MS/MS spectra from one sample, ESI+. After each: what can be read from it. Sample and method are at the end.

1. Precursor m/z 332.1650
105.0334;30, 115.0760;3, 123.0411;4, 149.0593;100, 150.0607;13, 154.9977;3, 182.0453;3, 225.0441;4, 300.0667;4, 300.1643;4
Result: Best ion formula, uncertain: C16H27ClNO4+. This spectrum alone may not be enough to confirm it. Retention 1130 s.
Assigned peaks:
  149.0593 = C9H9O2+
  105.0334 = C7H5O+
Chance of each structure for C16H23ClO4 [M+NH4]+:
  0.12 O=C(OCCOCCOCCCCCCl)c1ccccc1 (in silico)
  0.88 something else

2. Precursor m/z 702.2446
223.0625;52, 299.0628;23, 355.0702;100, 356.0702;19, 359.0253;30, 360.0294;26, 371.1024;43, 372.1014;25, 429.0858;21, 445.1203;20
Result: Likely siloxane background ion. A better scan would help confirm this. Retention 718 s.

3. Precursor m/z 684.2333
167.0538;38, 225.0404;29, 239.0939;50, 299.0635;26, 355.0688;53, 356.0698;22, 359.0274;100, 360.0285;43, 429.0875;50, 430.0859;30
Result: Likely siloxane background ion. Retention 819 s.

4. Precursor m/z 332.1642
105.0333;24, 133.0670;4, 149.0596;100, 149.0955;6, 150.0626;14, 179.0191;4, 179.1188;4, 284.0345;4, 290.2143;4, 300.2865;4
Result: Formula candidates: C14H26N3O4S+ 0.08. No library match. Retention 1132 s.

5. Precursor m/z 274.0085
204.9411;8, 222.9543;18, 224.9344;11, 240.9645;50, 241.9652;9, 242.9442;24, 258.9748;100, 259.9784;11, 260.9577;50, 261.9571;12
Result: Likely inorganic or metal-containing ion. Retention 470 s.

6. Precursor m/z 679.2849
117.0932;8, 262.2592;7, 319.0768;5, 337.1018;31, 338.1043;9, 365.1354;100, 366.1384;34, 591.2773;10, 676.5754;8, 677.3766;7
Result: No confident formula. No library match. Retention 1185 s.

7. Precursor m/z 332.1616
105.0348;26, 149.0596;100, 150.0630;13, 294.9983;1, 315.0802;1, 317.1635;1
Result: Formula candidates: C17H22N3O4+ 0.46. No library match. Retention 76 s.

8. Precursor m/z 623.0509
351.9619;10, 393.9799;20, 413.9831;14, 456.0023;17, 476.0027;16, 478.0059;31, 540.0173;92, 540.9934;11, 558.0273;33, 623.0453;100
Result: Formula candidates: C17H25N2O19P2+ 0.11. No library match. Retention 416 s.

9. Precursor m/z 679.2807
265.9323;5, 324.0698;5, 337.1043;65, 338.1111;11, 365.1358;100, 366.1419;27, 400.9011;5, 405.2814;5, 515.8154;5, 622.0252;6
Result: Formula candidates: C30H47O17+ 0.39. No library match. Retention 1089 s.

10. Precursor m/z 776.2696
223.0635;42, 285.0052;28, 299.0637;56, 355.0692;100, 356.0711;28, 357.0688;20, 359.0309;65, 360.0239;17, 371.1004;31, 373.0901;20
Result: Likely siloxane background ion. Retention 763 s.

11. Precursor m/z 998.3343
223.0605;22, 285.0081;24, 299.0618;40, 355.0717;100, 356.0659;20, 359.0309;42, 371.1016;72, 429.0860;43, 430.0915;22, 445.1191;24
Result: Likely siloxane background ion. Retention 808 s.

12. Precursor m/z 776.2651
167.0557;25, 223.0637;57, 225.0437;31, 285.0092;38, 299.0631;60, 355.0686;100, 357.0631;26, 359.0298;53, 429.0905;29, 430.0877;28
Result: Likely siloxane background ion. Retention 803 s.

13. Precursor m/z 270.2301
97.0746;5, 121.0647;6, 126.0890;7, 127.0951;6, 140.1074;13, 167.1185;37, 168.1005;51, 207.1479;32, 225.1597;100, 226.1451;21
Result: No confident formula. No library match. Retention 736 s.

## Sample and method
Source given for the study: Colostethus panamansis
MS platform: maXis
Study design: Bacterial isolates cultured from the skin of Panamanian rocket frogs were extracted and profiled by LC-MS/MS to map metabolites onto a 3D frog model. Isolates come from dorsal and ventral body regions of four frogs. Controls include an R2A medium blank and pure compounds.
Extract: ethyl acetate
Setting: ventral skin
Medium: R2A broth
Study: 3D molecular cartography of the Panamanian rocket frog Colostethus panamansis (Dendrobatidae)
